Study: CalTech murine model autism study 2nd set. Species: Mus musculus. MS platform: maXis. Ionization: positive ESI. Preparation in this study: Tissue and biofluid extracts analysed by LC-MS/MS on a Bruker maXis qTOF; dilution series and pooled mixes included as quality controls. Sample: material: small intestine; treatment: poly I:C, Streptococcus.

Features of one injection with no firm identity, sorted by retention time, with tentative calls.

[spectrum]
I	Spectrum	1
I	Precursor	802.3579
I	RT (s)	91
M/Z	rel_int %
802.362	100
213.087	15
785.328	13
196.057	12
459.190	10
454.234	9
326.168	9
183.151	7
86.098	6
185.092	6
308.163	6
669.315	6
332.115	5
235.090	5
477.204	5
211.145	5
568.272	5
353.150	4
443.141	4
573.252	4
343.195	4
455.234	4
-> Mass differences fit NH3 to 785.328. Small ions: 86.098 C5H12N+. Possible markers: 86.098 (leucine or isoleucine immonium).

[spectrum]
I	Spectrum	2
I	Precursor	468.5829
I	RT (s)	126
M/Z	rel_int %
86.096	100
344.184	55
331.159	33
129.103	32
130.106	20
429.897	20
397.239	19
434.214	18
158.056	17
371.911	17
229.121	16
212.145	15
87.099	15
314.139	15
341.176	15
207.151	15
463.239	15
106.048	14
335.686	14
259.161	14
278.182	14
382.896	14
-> Small ions: 129.103 C6H13N2O+, 86.096 C5H12N+. Possible markers: 86.096 (leucine or isoleucine immonium).

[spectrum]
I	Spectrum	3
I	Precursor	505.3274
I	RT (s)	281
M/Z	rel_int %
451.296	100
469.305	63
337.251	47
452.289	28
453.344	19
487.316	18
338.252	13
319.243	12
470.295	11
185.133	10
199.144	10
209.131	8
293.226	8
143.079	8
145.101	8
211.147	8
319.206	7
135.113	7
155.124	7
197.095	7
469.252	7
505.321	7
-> C28H45N2O6+; most likely C28H44N2O6 as [M+H]+. No structure assigned. Likely class: Steroids and steroid derivatives.
Peak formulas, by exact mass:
- 487.316: C28H43N2O5+ (loss of H2O)
- 469.305: C28H41N2O4+ (loss of 2 H2O)
- 452.289: C24H40N2O6+•
- 451.296: C28H39N2O3+ (loss of 3 H2O)
- 337.251: C24H33O+
- 293.226: C22H29+
- 211.147: C16H19+
- 199.144: C10H19N2O2+
- 185.133: C14H17+
- 145.101: C11H13+
- 135.113: C5H15N2O2+

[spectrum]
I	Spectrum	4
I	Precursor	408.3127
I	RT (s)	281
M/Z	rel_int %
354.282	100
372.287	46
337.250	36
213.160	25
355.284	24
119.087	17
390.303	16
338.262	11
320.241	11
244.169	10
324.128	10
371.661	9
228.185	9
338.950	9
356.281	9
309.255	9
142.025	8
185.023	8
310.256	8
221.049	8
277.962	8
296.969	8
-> The ion is C24H42NO4+. This scan alone may not settle the call.

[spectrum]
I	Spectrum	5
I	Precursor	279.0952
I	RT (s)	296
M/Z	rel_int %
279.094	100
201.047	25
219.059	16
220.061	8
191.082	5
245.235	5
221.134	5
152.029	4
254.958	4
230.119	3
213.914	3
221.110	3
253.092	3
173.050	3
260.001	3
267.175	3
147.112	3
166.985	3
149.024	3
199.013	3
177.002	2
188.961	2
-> [M+H]+ of C18H15OP; best candidate, uncertain: Triphenylphosphine oxide, O=P(c1ccccc1)(c1ccccc1)c1ccccc1.

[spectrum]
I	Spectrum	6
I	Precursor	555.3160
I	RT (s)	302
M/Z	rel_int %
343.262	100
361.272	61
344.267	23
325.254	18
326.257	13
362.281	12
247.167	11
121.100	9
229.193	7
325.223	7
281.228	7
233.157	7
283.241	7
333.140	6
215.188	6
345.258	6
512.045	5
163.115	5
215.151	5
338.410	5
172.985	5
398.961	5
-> [M+H]+ of C29H46O10; a weak lead is CC(CC(=O)O)C1CCC2C3C(O)CC4CC(OC5OC(C(=O)O)C(O)C(O)C5O)CCC4(C)C3CCC12C or something close to it. Likely class: Steroids and steroid derivatives.
Chance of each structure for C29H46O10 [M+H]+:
- CC(CC(=O)O)C1CCC2C3C(O)CC4CC(OC5OC(C(=O)O)C(O)C(O)C5O)CCC4(C)C3CCC12C: 0.14
- none of these: 0.86
Peak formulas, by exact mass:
- 362.281: C23H38O3+•
- 361.272: C23H37O3+
- 345.258: C26H33+
- 343.262: C23H35O2+
- 325.254: C23H33O+
- 325.223: C15H33O7+
- 283.241: C21H31+
- 281.228: C21H29+

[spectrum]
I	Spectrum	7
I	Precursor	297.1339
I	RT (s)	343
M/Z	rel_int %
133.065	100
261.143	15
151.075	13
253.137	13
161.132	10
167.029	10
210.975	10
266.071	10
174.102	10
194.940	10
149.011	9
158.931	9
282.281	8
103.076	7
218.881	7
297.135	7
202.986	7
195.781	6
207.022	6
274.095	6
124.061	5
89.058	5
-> Mass differences fit C6H10O4 to 151.075. Small ions: 161.132 C12H17+, 103.076 C5H11O2+. Candidate ion formulas, none certain: C15H21O6+ 0.14.

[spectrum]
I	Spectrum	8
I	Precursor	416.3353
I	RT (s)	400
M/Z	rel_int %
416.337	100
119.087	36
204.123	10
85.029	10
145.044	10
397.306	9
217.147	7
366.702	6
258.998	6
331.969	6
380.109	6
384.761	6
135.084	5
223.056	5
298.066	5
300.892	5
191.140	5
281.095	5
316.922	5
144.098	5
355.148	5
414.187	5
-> Small ions: 119.087 C9H11+, 85.029 C4H5O2+. Candidate ion formulas, none certain: C23H46NO5+ 0.09.

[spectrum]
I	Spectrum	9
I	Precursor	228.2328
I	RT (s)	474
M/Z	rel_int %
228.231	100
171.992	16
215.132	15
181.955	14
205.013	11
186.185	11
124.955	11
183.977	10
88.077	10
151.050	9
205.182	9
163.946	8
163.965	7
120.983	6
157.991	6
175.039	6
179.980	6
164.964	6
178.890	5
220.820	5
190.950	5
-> Best ion formula, uncertain: C14H30NO+. This spectrum alone may not be enough to confirm it.

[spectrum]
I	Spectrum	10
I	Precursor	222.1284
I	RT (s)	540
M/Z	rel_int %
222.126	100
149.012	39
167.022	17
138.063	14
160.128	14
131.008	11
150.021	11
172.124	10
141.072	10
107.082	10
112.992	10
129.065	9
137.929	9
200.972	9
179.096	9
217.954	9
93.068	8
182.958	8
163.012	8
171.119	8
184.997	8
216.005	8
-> Not annotated.

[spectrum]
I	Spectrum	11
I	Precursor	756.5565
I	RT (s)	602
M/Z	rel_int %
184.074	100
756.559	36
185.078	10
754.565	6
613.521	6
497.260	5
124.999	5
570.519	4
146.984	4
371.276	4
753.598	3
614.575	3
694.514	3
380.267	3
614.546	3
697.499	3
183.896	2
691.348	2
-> C42H79NO8P+; most likely C42H78NO8P as [M+H]+. No structure assigned. Likely class: Glycerophospholipids. This scan alone may not settle the call.
Peak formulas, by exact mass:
- 756.559: C42H79NO8P+ precursor
- 613.521: C40H69O4+
- 184.074: C5H15NO4P+
- 146.984: C4H4O4P+
- 124.999: C2H6O4P+

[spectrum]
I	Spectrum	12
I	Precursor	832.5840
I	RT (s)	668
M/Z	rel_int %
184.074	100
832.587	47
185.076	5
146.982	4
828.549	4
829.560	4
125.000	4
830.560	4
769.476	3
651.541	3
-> Likely the lipid PC 40:7 (C48H82NO8P, [M+H]+). This scan alone may not settle the call.
Peak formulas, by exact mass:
- 832.587: C48H83NO8P+ precursor
- 184.074: C5H15NO4P+

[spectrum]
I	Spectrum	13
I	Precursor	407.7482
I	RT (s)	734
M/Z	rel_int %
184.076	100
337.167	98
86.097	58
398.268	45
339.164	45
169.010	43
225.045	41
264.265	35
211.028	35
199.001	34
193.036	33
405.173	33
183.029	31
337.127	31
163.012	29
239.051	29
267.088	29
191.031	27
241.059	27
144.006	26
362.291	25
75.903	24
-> Small ions: 86.097 C5H12N+.

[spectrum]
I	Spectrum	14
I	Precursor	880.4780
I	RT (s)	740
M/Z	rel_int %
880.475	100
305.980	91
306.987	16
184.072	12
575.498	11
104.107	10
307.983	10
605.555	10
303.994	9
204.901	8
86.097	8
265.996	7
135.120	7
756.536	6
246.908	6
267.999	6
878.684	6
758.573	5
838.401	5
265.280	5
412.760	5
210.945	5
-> Small ions: 104.107 C5H14NO+, 86.097 C5H12N+.

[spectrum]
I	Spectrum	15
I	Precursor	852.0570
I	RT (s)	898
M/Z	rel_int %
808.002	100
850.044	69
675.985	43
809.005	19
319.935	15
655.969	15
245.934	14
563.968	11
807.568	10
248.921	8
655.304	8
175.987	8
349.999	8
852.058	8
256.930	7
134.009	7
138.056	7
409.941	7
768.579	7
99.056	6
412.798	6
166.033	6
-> Small ions: 138.056 C7H8NO2+, 99.056 C4H7N2O+.
